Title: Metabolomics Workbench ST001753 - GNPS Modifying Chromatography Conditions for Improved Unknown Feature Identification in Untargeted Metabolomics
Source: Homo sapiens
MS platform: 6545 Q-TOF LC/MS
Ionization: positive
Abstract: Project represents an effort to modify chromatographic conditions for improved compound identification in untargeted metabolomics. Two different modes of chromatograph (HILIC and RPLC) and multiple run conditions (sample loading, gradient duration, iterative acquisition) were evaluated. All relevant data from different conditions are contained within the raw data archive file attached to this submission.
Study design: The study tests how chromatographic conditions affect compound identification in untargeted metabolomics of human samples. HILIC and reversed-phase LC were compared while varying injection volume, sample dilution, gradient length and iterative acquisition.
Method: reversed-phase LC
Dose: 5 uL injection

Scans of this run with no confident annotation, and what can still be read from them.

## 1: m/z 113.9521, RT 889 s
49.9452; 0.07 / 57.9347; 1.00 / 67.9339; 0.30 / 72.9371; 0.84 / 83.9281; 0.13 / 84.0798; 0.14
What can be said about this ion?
Reads as inorganic or metal-containing ion. Confidence 0.80.

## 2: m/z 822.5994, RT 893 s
86.0959; 0.21 = C5H12N+ / 98.9863; 0.05 / 146.9803; 0.13 / 184.0726; 0.43 = C5H15NO4P+ / 185.0679; 0.04 / 528.3377; 0.06 / 625.5183; 0.05 / 639.5222; 0.09 / 750.5021; 0.13 = C42H73NO8P+ loss of C5H12 / 761.3469; 0.06 / 763.5170; 0.08 / 775.5228; 0.08 / 776.5341; 0.06 / 786.5940; 0.08 / 808.5791; 0.47 = C46H83NO8P+ loss of CH2 / 809.5875; 0.64 = C46H84NO8P+• / 810.2039; 0.03 / 810.5851; 0.24 / 811.5976; 0.03 / 812.5510; 0.04 / 812.6119; 0.66 / 822.6067; 1.00 = C47H85NO8P+ precursor
What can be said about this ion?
Tentative composition C47H85NO8P+. Confidence 0.74.

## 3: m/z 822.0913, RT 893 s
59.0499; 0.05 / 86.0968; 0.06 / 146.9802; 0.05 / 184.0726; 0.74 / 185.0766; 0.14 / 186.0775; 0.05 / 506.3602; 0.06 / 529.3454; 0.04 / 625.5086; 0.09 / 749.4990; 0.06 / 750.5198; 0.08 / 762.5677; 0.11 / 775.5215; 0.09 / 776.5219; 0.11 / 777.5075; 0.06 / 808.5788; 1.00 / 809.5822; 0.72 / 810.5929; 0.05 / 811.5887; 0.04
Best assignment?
Small ions: 86.0968 C5H12N+, 59.0499 C3H7O+.

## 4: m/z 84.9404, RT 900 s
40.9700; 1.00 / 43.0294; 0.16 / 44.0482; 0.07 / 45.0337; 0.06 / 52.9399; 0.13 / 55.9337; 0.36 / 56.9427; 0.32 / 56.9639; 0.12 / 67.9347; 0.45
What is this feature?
Reads as inorganic or metal-containing ion. Confidence 0.80.

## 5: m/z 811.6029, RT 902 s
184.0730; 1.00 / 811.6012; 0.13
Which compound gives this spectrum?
Tentative composition C44H86NNaO8P+. The selected precursor is its M+1 isotope peak. Confidence 0.53.

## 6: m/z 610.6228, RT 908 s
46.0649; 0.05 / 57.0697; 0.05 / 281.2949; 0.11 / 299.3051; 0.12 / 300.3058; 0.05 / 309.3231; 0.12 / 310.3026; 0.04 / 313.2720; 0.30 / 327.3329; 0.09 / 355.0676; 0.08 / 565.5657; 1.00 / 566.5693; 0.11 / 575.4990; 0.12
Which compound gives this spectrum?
Tentative formulas, best first: C38H80N3O2+ (51% of fragment height). Mass differences fit C2H7N to 565.5657. Small ions: 57.0697 C4H9+.

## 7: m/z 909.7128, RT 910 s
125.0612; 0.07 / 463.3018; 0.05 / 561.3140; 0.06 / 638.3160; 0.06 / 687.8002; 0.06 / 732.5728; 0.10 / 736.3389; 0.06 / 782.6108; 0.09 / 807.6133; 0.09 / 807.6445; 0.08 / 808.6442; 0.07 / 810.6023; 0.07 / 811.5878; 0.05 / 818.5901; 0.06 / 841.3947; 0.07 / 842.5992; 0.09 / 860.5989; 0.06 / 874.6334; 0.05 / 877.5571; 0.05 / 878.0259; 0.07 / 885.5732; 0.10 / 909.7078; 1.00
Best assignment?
No annotation.

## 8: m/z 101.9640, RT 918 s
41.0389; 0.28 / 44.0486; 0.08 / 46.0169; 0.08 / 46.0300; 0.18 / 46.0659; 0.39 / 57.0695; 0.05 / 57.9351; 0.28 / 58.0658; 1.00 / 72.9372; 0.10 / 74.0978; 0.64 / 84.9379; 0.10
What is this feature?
No annotation.

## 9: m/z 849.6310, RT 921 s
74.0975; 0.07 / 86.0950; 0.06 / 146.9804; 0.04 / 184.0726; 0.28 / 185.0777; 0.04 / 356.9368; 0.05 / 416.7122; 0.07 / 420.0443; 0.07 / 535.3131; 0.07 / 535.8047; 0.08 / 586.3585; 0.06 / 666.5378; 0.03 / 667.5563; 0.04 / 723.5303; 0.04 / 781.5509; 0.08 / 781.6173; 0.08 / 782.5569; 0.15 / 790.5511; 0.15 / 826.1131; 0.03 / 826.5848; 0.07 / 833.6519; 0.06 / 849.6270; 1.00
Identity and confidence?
Small ions: 74.0975 C4H12N+.

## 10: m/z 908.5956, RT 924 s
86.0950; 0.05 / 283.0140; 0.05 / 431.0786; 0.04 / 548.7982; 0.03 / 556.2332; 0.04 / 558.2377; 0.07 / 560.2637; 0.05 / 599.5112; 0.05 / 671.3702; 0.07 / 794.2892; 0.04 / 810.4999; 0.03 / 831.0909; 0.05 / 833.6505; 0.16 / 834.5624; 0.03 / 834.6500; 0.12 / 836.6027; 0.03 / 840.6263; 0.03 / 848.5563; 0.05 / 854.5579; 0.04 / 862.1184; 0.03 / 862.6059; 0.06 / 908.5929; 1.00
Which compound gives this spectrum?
Mass differences fit 3 H2O to 854.5579.

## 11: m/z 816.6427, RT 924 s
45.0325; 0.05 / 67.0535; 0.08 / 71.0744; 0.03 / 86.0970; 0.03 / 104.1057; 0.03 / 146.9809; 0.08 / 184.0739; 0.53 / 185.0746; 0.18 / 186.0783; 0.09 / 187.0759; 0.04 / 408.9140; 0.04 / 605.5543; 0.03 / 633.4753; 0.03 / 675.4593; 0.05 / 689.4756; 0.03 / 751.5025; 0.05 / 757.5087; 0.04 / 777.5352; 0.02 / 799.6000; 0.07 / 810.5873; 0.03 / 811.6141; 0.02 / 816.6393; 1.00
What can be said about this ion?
Small ions: 104.1057 C5H14NO+, 86.0970 C5H12N+, 45.0325 C2H5O+.

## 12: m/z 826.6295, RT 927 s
64.9781; 0.07 / 90.9758; 0.06 / 104.1040; 0.05 / 184.0721; 0.96 = C5H15NO4P+ / 328.9806; 0.07 / 489.8170; 0.04 / 531.3159; 0.04 / 759.5239; 0.05 / 774.5782; 0.04 = C46H81NO6P+ loss of CH8O2 / 818.6025; 0.06 / 819.6089; 0.05 / 820.6157; 0.05 / 821.6212; 0.05 / 821.6543; 0.05 / 826.6281; 1.00 = C47H89NO8P+ precursor
Identity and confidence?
Tentative composition C47H89NO8P+. Likely class: Glycerophospholipids. Confidence 0.74.

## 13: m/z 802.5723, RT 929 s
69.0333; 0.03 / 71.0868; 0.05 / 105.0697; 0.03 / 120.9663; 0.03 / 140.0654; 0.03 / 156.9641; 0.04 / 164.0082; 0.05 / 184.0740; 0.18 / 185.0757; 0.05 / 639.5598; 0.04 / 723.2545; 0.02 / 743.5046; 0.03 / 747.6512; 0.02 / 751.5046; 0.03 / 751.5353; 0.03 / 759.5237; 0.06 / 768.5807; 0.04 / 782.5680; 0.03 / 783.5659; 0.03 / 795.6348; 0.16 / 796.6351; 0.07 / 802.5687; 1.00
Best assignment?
Mass differences fit HF to 782.5680, H2S to 768.5807. Small ions: 105.0697 C8H9+.

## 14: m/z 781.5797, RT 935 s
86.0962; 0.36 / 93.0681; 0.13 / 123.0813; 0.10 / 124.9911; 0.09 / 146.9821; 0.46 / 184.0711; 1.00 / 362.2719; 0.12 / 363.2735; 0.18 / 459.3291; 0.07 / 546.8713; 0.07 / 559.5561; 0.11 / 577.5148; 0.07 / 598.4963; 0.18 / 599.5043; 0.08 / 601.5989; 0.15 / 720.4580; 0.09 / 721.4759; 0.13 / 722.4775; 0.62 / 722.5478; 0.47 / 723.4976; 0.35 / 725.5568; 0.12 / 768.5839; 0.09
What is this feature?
Small ions: 123.0813 C8H11O+, 86.0962 C5H12N+.

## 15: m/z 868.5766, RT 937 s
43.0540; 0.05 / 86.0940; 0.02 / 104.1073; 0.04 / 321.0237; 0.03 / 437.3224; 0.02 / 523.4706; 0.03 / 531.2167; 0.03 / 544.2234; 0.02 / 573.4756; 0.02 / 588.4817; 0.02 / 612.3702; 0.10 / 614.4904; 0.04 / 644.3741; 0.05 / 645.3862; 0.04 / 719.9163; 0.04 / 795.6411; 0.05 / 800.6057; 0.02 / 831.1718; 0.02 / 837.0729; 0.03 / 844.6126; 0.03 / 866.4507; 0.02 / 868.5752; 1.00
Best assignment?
Small ions: 104.1073 C5H14NO+, 43.0540 C3H7+. Commonly read as 104.1073 (choline), though other structures fit.

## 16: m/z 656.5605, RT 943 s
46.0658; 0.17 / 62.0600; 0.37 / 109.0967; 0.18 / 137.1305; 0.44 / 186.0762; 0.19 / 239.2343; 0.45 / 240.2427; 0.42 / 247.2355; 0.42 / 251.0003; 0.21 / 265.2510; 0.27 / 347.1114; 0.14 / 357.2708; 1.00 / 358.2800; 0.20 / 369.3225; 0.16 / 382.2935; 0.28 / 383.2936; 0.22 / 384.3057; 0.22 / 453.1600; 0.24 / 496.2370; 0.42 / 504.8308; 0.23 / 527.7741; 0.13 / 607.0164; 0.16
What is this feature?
Small ions: 62.0600 C2H8NO+, 46.0658 C2H8N+.

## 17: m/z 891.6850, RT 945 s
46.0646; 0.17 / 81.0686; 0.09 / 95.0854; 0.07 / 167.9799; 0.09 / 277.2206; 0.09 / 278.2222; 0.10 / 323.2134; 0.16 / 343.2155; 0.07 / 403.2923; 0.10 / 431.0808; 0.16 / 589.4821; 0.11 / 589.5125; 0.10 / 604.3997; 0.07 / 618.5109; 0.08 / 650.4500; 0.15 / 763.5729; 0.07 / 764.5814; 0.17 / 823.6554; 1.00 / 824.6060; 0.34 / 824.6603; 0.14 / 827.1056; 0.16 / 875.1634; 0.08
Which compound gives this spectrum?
Small ions: 95.0854 C7H11+, 46.0646 C2H8N+.

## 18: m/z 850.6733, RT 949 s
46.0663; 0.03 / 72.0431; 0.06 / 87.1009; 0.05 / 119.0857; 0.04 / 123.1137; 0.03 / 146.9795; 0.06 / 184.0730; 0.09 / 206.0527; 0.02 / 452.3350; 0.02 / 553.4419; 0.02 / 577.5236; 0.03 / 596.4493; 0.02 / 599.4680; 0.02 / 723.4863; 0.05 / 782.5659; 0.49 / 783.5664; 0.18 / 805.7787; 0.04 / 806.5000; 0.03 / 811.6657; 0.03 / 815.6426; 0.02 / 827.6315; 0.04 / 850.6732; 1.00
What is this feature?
Tentative composition C47H94N3NaO6P+. Another ion of the same compound would help confirm this.

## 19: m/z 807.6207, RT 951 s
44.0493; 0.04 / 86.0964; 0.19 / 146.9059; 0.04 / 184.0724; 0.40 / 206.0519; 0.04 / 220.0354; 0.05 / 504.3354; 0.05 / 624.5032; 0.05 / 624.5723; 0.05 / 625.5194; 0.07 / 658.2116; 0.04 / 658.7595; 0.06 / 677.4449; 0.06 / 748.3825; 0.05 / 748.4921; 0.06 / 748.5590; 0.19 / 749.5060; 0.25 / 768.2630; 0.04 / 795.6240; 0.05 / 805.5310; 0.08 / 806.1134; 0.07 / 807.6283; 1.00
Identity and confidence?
Small ions: 86.0964 C5H12N+, 44.0493 C2H6N+.

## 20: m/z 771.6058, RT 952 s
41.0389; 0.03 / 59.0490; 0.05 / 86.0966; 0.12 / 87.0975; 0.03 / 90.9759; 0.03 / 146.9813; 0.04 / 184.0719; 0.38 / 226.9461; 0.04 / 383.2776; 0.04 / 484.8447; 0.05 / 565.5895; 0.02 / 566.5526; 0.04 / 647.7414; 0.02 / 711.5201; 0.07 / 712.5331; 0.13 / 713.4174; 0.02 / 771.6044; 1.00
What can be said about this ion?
Mass differences fit C3H9N to 712.5331. Small ions: 86.0966 C5H12N+, 59.0490 C3H7O+, 41.0389 C3H5+.

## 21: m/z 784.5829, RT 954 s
46.0657; 0.07 = C2H8N+ / 86.0601; 0.06 = C4H8NO+ / 184.0739; 1.00 = C5H15NO4P+ / 401.1793; 0.04 / 444.1839; 0.06 / 474.2018; 0.18 / 475.2020; 0.05 / 784.5821; 0.79 = C44H83NO8P+ precursor
Best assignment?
Likely the lipid PC 36:3 (C44H82NO8P, [M+H]+). Confidence 0.74.

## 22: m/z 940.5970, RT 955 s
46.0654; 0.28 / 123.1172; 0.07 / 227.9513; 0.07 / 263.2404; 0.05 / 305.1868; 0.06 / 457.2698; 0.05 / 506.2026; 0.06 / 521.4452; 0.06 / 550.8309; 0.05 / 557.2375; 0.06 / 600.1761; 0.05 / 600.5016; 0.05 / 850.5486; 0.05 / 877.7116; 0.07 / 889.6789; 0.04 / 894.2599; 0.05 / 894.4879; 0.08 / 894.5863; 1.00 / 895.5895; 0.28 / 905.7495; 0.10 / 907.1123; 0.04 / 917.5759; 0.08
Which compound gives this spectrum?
Mass differences fit CH2O2 to 894.5863. Small ions: 123.1172 C9H15+, 46.0654 C2H8N+.
